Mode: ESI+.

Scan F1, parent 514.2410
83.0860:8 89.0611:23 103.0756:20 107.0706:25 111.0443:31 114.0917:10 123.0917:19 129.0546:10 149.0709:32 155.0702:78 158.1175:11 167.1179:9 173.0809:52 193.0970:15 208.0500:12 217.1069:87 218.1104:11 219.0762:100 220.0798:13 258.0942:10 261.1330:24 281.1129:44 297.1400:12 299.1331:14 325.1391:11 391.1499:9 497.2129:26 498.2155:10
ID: Tentative composition C23H36N3O10+. tR 4.4 min.
Peak formulas, by exact mass: 83.0860: C6H11+; 89.0611: C4H9O2+; 103.0756: C5H11O2+; 107.0706: C4H11O3+; 111.0443: C6H7O2+; 114.0917: C6H12NO+; 123.0917: C7H11N2+; 129.0546: C6H9O3+; 149.0709: C8H9N2O+; 158.1175: C8H16NO2+; 167.1179: C9H15N2O+; 193.0970: C10H13N2O2+; 217.1069: C10H17O5+; 219.0762: C11H11N2O3+; 261.1330: C12H21O6+; 281.1129: C13H17N2O5+; 299.1331: C11H23O9+; 325.1391: C15H21N2O6+ (C8H15NO4 lost); 497.2129: C23H33N2O10+ (NH3 lost)

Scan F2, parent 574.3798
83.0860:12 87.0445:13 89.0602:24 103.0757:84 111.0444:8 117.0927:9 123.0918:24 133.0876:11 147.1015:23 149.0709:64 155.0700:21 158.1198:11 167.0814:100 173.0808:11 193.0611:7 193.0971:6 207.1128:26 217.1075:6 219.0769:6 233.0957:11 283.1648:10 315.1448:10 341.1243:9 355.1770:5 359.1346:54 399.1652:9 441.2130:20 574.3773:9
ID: Ion formula C26H56NO12+; adduct and structure open. tR 4.4 min.

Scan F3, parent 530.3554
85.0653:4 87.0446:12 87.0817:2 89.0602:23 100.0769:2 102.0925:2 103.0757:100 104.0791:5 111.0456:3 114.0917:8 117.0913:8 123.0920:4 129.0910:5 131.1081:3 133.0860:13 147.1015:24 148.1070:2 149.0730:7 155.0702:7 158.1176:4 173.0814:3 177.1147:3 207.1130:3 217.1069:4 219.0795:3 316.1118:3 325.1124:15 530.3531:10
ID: Tentatively C=CCOCCOCCOCCOCCOCCOCCOCCOCCOCCOCCOC (C24H48O11, [M+NH4]+). tR 4.3 min.
Peak formulas, by exact mass: 85.0653: C5H9O+; 87.0446: C4H7O2+; 89.0602: C4H9O2+; 103.0757: C5H11O2+; 117.0913: C6H13O2+; 129.0910: C7H13O2+; 133.0860: C6H13O3+; 147.1015: C7H15O3+; 530.3531: C24H52NO11+ (precursor)
Candidates for C24H48O11 [M+NH4]+, with the chance of each: C=CCOCCOCCOCCOCCOCCOCCOCCOCCOCCOCCOC (52%); C=COCCCOCCOCCOCCOCCOCCOCCOCCOCCOCCOC (3%); none of these (45%)

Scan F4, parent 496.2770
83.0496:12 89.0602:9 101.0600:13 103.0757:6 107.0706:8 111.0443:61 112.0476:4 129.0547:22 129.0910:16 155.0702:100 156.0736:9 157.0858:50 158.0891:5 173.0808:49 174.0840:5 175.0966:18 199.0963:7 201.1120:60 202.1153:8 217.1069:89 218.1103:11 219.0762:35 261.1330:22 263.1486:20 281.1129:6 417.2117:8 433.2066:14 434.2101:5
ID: Tentative composition C22H42NO11+. tR 4.3 min.
Peak formulas, by exact mass: 83.0496: C5H7O+; 89.0602: C4H9O2+; 101.0600: C5H9O2+; 103.0757: C5H11O2+; 107.0706: C4H11O3+; 111.0443: C6H7O2+; 129.0547: C6H9O3+; 129.0910: C7H13O2+; 157.0858: C8H13O3+; 175.0966: C8H15O4+; 199.0963: C10H15O4+; 201.1120: C10H17O4+; 217.1069: C10H17O5+; 261.1330: C12H21O6+; 263.1486: C12H23O6+; 417.2117: C20H33O9+ (C2H9NO2 lost); 433.2066: C20H33O10+ (C2H9NO lost)

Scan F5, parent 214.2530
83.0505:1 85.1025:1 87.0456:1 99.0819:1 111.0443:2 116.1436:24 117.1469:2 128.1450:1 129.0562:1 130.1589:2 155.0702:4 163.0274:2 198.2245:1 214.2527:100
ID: Tentative composition C14H32N+. A better scan would help confirm this. tR 4.3 min.
Peak formulas, by exact mass: 116.1436: C7H18N+ (C7H14 lost); 130.1589: C8H20N+ (C6H12 lost); 214.2527: C14H32N+ (precursor)

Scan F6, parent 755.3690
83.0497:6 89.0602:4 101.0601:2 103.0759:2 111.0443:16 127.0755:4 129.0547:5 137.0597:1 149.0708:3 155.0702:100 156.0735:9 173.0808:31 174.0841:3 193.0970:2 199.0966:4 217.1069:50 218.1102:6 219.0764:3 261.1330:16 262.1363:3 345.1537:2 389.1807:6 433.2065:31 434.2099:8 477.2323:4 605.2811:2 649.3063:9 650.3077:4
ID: Likely formula C34H58O18 ([M+H]+, ion C34H59O18+). tR 4.3 min.
Peak formulas, by exact mass: 83.0497: C5H7O+; 89.0602: C4H9O2+; 111.0443: C6H7O2+; 127.0755: C7H11O2+; 129.0547: C6H9O3+; 199.0966: C10H15O4+; 217.1069: C10H17O5+; 261.1330: C12H21O6+; 389.1807: C18H29O9+; 433.2065: C20H33O10+; 477.2323: C22H37O11+; 649.3063: C30H49O15+ (C4H10O3 lost)

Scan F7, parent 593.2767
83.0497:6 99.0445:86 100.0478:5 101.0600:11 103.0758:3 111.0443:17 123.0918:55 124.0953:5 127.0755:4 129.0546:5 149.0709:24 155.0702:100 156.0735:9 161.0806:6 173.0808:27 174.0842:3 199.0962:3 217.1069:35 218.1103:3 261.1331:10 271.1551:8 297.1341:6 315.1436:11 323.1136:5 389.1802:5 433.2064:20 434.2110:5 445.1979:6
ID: Tentative composition C27H45O14+. This ion alone may not settle the call. tR 4.4 min.
Peak formulas, by exact mass: 83.0497: C5H7O+; 99.0445: C5H7O2+; 101.0600: C5H9O2+; 111.0443: C6H7O2+; 129.0546: C6H9O3+; 161.0806: C7H13O4+; 217.1069: C10H17O5+; 261.1331: C12H21O6+; 271.1551: C14H23O5+; 297.1341: C15H21O6+; 315.1436: C15H23O7+; 323.1136: C16H19O7+; 389.1802: C18H29O9+; 433.2064: C20H33O10+ (C7H12O4 lost)

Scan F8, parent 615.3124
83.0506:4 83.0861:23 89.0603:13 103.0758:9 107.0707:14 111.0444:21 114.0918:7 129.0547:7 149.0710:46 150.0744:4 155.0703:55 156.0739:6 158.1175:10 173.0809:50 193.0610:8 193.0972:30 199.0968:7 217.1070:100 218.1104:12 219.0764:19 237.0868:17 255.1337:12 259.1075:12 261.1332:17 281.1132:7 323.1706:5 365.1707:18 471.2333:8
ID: Tentative composition C29H47N2O12+. tR 4.2 min.
Peak formulas, by exact mass: 83.0506: C5H7O+; 83.0861: C6H11+; 89.0603: C4H9O2+; 103.0758: C5H11O2+; 107.0707: C4H11O3+; 111.0444: C6H7O2+; 114.0918: C6H12NO+; 129.0547: C6H9O3+; 149.0710: C8H9N2O+; 158.1175: C8H16NO2+; 193.0610: C9H9N2O3+; 193.0972: C10H13N2O2+; 199.0968: C10H15O4+; 217.1070: C10H17O5+; 219.0764: C11H11N2O3+; 237.0868: C11H13N2O4+; 255.1337: C12H19N2O4+; 259.1075: C14H15N2O3+; 261.1332: C12H21O6+; 281.1132: C13H17N2O5+; 323.1706: C14H27O8+; 365.1707: C18H25N2O6+; 471.2333: C22H35N2O9+ (C7H12O3 lost)

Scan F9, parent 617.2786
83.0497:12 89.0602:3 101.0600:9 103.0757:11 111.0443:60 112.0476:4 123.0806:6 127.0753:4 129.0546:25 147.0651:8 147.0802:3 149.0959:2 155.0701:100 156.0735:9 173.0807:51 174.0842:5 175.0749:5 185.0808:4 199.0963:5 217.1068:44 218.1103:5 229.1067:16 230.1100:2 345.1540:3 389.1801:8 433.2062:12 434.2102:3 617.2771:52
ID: Likely formula C27H46O14 ([M+Na]+, ion C27H46NaO14+). This ion alone may not settle the call. tR 4.4 min.
Peak formulas, by exact mass: 83.0497: C5H7O+; 101.0600: C5H9O2+; 103.0757: C5H11O2+; 111.0443: C6H7O2+; 123.0806: C8H11O+; 127.0753: C7H11O2+; 129.0546: C6H9O3+; 147.0651: C6H11O4+; 617.2771: C27H46NaO14+ (precursor)

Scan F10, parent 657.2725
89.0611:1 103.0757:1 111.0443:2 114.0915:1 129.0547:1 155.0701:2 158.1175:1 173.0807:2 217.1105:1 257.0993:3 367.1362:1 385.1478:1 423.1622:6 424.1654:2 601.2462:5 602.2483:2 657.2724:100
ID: Likely formula C29H46O15 ([M+Na]+, ion C29H46NaO15+). This ion alone may not settle the call. tR 4.4 min.
Peak formulas, by exact mass: 89.0611: C4H9O2+; 103.0757: C5H11O2+; 111.0443: C6H7O2+; 129.0547: C6H9O3+; 657.2724: C29H46NaO15+ (precursor)

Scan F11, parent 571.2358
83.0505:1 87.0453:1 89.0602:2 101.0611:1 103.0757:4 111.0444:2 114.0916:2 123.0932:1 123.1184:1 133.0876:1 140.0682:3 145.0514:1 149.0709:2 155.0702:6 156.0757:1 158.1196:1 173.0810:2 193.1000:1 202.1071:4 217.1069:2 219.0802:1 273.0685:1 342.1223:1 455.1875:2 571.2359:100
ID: Small ions: 158.1196 C8H16NO2+, 123.1184 C9H15+, 123.0932 C7H11N2+, 89.0602 C4H9O2+, 87.0453 C4H7O2+. No formula scored well. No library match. tR 4.3 min.

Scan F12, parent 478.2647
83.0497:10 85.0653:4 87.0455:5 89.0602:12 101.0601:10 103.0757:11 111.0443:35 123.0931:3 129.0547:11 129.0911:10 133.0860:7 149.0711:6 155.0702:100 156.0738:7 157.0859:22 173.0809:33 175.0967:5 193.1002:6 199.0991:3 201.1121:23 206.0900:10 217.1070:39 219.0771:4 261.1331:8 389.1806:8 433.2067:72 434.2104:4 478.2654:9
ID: Tentative composition C22H40NO10+. A better scan would help confirm this. tR 4.4 min.
Peak formulas, by exact mass: 83.0497: C5H7O+; 87.0455: C4H7O2+; 89.0602: C4H9O2+; 101.0601: C5H9O2+; 103.0757: C5H11O2+; 111.0443: C6H7O2+; 129.0547: C6H9O3+; 129.0911: C7H13O2+; 133.0860: C6H13O3+; 157.0859: C8H13O3+; 175.0967: C8H15O4+; 193.1002: C15H13+; 201.1121: C10H17O4+; 217.1070: C10H17O5+; 261.1331: C12H21O6+; 389.1806: C18H29O9+ (C4H11NO lost); 433.2067: C20H33O10+ (C2H7N lost); 478.2654: C22H40NO10+ (precursor)

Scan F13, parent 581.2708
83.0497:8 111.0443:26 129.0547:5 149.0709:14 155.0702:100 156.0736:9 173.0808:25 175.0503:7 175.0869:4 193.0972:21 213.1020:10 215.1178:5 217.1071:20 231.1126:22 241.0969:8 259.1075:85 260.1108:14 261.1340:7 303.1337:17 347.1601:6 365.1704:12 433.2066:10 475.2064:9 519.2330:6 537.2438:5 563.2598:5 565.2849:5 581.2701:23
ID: Tentative composition C26H43O14+. The selected precursor is its M+2 isotope peak. tR 4.2 min.

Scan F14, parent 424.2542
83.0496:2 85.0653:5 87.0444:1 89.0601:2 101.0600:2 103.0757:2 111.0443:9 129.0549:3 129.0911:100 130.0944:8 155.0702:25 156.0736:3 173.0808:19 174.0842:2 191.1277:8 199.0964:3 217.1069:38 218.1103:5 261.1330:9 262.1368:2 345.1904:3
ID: Likely formula C19H34O9 ([M+NH4]+, ion C19H38NO9+). tR 4.3 min.
Peak formulas, by exact mass: 85.0653: C5H9O+; 111.0443: C6H7O2+; 129.0911: C7H13O2+; 191.1277: C9H19O4+; 217.1069: C10H17O5+; 261.1330: C12H21O6+ (C7H17NO3 lost)

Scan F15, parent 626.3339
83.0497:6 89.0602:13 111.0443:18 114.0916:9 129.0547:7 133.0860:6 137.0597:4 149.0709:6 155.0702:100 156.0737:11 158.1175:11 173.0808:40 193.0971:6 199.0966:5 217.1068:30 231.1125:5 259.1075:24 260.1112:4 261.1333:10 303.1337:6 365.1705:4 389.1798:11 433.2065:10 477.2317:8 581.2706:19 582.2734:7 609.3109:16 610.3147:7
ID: Mass differences fit NH3 to 609.3109. Small ions: 89.0602 C4H9O2+. Formula candidates: C35H48NO9+, score 0.34; C28H52NO14+, score 0.12. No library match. tR 4.3 min.

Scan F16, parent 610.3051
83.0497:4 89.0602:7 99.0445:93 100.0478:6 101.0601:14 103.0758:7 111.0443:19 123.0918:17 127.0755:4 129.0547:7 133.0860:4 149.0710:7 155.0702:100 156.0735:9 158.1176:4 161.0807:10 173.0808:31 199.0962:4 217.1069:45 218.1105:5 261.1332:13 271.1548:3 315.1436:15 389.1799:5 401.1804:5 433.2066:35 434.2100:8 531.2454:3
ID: Likely formula C27H44O14 ([M+NH4]+, ion C27H48NO14+). tR 4.4 min.
Peak formulas, by exact mass: 83.0497: C5H7O+; 89.0602: C4H9O2+; 99.0445: C5H7O2+; 101.0601: C5H9O2+; 103.0758: C5H11O2+; 111.0443: C6H7O2+; 129.0547: C6H9O3+; 161.0807: C7H13O4+; 217.1069: C10H17O5+; 261.1332: C12H21O6+; 315.1436: C15H23O7+; 389.1799: C18H29O9+; 401.1804: C19H29O9+; 433.2066: C20H33O10+ (C7H15NO4 lost)

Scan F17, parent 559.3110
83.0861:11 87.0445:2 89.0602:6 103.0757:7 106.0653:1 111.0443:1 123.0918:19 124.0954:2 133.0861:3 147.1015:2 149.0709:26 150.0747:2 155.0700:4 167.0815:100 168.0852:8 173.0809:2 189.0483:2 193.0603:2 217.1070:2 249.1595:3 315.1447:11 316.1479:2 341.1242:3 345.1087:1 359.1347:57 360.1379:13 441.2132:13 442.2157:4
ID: Small ions: 89.0602 C4H9O2+, 83.0861 C6H11+. No formula scored well. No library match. tR 4.4 min.

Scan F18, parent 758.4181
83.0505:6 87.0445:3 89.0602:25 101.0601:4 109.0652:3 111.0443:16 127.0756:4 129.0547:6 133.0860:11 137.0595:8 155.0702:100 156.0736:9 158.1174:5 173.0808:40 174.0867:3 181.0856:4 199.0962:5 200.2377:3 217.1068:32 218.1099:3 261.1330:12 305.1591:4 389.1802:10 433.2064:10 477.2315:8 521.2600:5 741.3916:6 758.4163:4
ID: Tentative composition C34H64NO17+. tR 4.4 min.
Peak formulas, by exact mass: 83.0505: C5H7O+; 89.0602: C4H9O2+; 111.0443: C6H7O2+; 129.0547: C6H9O3+; 133.0860: C6H13O3+; 137.0595: C8H9O2+; 158.1174: C8H16NO2+; 199.0962: C10H15O4+; 217.1068: C10H17O5+; 261.1330: C12H21O6+; 433.2064: C20H33O10+; 477.2315: C22H37O11+; 521.2600: C24H41O12+; 741.3916: C34H61O17+ (NH3 lost); 758.4163: C34H64NO17+ (precursor)

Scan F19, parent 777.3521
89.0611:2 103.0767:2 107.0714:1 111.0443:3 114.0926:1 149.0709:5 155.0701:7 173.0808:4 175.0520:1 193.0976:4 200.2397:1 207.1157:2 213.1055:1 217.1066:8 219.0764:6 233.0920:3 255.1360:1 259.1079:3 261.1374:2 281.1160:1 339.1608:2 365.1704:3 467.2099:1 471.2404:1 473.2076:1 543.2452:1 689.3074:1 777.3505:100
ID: Likely formula C18H28O9 ([2M+H]+, ion C36H57O18+). This ion alone may not settle the call. tR 4.3 min.
Peak formulas, by exact mass: 89.0611: C4H9O2+; 103.0767: C5H11O2+; 107.0714: C4H11O3+; 111.0443: C6H7O2+; 207.1157: C16H15+; 217.1066: C10H17O5+; 281.1160: C18H17O3+; 339.1608: C21H23O4+; 467.2099: C20H35O12+; 471.2404: C20H39O12+; 473.2076: C22H33O11+; 543.2452: C26H39O12+; 689.3074: C32H49O16+ (C4H8O2 lost); 777.3505: C36H57O18+ (precursor)

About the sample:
Source: Homo sapiens
MS platform: Q Exactive
Preparation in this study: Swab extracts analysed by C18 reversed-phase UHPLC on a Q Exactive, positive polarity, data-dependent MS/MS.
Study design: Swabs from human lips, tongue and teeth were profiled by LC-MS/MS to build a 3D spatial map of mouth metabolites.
Method: C18 RP-UHPLC, Q Exactive, positive mode
Material: mouth swab
Title: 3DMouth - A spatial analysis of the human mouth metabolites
